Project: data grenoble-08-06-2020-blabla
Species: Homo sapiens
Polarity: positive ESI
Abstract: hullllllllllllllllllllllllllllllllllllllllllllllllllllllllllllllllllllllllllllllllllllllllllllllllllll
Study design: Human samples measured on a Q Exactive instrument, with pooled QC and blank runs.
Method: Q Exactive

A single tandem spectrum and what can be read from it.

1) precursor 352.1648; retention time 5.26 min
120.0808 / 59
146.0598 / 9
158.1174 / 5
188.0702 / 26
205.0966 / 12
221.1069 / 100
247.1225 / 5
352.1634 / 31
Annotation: [M+H]+ of C20H21N3O3; probably H-phe-trp-oh, NC(Cc1ccccc1)C(=O)NC(Cc1c[nH]c2ccccc12)C(=O)O or a near isomer.
